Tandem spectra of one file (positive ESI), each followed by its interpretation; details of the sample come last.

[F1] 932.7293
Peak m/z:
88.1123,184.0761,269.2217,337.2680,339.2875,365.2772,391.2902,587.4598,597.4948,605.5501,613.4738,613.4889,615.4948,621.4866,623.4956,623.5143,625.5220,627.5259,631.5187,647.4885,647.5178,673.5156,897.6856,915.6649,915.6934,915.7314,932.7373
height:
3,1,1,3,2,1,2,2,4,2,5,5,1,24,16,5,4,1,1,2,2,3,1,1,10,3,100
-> Ion formula probably C59H98NO7+. Estimated probability 0.59. tR 9.4 min.
Fragment ions: 339.2875 C21H39O3+; 605.5501 C39H73O4+; 613.4738 C38H63NO5+•; 621.4866 C41H65O4+; 623.5143 C45H67O+; 647.4885 C39H67O7+; 673.5156 C45H69O4+; 915.7314 C59H97NO6+•; 932.7373 precursor

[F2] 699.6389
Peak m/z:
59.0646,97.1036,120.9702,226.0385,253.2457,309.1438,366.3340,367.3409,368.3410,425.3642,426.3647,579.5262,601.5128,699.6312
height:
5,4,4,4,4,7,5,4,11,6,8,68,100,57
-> Likely inorganic or metal-containing ion. Estimated probability 0.80. tR 9.4 min.

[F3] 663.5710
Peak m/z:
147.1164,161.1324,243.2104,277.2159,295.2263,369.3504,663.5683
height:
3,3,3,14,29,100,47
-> Likely formula C45H74O3 ([M+H]+, ion C45H75O3+). Class: Steroids and steroid derivatives. Estimated probability 1.00. tR 9.4 min.
Ranked candidates for C45H74O3 [M+H]+: 14% CCCCCc1oc(CCCCCCC(=O)OC2CCC3(C)C(=CCC4C3CCC3(C)C(C(C)CCCC(C)C)CCC43)C2)c(C)c1C; 86% not listed
Fragment ions: 277.2159 C18H29O2+; 295.2263 C18H31O3+; 369.3504 C27H45+; 663.5683 precursor

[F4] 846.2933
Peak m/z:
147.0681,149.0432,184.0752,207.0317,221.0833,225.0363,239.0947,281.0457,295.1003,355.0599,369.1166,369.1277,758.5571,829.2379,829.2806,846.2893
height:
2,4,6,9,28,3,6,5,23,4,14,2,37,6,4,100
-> Likely siloxane background ion. This scan alone may not settle the call. Estimated probability 0.93. tR 9.5 min.

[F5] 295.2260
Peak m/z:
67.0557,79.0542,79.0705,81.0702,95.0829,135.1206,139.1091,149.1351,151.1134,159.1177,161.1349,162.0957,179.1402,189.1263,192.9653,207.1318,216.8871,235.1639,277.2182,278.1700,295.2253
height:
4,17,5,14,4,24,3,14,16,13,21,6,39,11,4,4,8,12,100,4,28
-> The ion is C18H31O3+. This scan alone may not settle the call. tR 9.5 min.

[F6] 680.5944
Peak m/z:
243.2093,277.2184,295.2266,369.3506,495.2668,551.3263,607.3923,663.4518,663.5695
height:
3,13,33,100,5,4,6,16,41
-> Tentatively CCCc1oc(CCCCCCCCC(=O)OC2CCC3(C)C(=CCC4C3CCC3(C)C(C(C)CCCC(C)C)CCC43)C2)c(C)c1C or a related isomer (C45H74O3, [M+NH4]+). Class: Steroids and steroid derivatives. Estimated probability 0.53. tR 9.5 min.
Ranked candidates for C45H74O3 [M+NH4]+: 14% CCCCCc1oc(CCCCCCC(=O)OC2CCC3(C)C(=CCC4C3CCC3(C)C(C(C)CCCC(C)C)CCC43)C2)c(C)c1C; 10% CCCc1oc(CCCCCCCCC(=O)OC2CCC3(C)C(=CCC4C3CCC3(C)C(C(C)CCCC(C)C)CCC43)C2)c(C)c1C; 76% not listed
Fragment ions: 295.2266 C18H31O3+; 369.3506 C27H45+; 663.5695 C45H75O3+ (loss of NH3)

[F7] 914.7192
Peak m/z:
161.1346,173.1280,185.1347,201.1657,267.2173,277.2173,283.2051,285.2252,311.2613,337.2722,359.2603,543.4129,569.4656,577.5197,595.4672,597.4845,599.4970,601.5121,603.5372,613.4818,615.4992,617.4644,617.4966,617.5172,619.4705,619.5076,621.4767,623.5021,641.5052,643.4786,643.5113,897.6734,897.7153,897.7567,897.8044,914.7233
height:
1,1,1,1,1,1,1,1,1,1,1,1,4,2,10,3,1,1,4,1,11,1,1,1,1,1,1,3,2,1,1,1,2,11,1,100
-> Ion formula probably C59H96NO6+. Estimated probability 0.89. tR 9.5 min.
Fragment ions: 277.2173 C18H29O2+; 283.2051 C20H27O+; 311.2613 C22H33N+•; 337.2722 C21H37O3+; 577.5197 C37H69O4+; 597.4845 C39H65O4+; 613.4818 C39H65O5+; 615.4992 C39H67O5+; 617.4644 C37H63NO6+•; 617.4966 C42H65O3+; 619.4705 C41H63O4+; 619.5076 C42H67O3+; 621.4767 C40H63NO4+•; 623.5021 C41H67O4+; 641.5052 C40H67NO5+•; 643.4786 C39H65NO6+•; 897.7153 C59H95NO5+•; 914.7233 precursor

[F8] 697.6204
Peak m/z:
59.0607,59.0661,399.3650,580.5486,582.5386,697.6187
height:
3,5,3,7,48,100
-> Likely inorganic or metal-containing ion. Estimated probability 0.80. tR 9.6 min.

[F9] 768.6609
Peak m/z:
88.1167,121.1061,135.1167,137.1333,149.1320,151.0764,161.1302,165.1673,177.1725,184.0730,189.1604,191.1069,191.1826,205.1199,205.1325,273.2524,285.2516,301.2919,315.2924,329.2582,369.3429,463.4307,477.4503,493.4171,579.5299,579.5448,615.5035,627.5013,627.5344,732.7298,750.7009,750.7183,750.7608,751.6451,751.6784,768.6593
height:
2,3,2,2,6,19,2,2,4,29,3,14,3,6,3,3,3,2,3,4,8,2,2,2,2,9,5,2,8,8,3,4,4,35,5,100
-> By mass alone: 149.1320 C11H17+, 137.1333 C10H17+. No formula scored well. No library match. tR 9.6 min.

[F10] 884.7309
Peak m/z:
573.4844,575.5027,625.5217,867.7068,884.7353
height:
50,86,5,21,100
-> Ion formula probably C55H98NO7+. tR 9.6 min.
Fragment ions: 573.4844 C37H65O4+; 575.5027 C37H67O4+; 625.5217 C41H69O4+; 867.7068 C55H95O7+ (loss of NH3); 884.7353 precursor

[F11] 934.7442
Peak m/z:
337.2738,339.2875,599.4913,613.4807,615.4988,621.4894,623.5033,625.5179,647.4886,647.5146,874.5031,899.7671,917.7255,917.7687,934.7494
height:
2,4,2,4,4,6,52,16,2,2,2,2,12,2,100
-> Likely formula C59H96O7 ([M+NH4]+, ion C59H100NO7+). Class: Glycerolipids. Estimated probability 0.87. tR 9.6 min.
Fragment ions: 339.2875 C21H39O3+; 613.4807 C39H65O5+; 615.4988 C39H67O5+; 621.4894 C41H65O4+; 623.5033 C41H67O4+; 625.5179 C41H69O4+; 917.7255 C59H97O7+ (loss of NH3); 934.7494 precursor

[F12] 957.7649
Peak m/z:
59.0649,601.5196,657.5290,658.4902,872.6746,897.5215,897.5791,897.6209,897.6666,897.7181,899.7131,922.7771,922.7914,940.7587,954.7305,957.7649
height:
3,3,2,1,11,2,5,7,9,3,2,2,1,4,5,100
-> The ion is C61H101N2O6+. This ion alone may not settle the call. tR 9.7 min.

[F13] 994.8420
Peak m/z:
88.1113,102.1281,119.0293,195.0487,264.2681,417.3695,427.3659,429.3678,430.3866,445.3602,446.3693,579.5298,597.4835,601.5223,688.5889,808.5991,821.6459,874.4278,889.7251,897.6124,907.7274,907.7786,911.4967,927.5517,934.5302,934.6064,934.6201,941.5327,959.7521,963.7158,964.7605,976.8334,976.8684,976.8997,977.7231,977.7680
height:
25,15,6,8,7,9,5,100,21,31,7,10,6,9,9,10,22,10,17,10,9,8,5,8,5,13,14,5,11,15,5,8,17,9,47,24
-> By mass alone: 102.1281 C6H16N+, 88.1113 C5H14N+. No formula scored well. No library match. tR 9.7 min.

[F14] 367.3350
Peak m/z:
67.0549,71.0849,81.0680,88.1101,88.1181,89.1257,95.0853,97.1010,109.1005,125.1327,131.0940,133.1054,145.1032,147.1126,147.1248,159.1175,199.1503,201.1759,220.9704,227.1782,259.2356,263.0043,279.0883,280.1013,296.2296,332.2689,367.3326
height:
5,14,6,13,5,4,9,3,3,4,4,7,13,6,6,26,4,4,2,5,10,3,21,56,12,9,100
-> By mass alone: 159.1175 C12H15+, 147.1248 C5H15N4O+, 147.1126 C6H15N2O2+, 125.1327 C9H17+, 109.1005 C8H13+, 97.1010 C7H13+, 95.0853 C7H11+, 71.0849 C5H11+, 67.0549 C5H7+. No formula scored well. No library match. tR 9.8 min.

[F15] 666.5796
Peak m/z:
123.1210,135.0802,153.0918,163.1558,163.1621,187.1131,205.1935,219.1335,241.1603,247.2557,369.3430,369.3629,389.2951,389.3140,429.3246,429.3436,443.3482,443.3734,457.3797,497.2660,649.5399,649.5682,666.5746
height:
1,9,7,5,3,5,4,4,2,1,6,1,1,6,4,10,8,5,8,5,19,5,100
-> By mass alone: 163.1558 C6H19N4O+, 153.0918 C9H13O2+. No formula scored well. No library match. tR 9.8 min.

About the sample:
Species: Homo sapiens
Sample metadata: material: plasma; clinical group: control
Dataset: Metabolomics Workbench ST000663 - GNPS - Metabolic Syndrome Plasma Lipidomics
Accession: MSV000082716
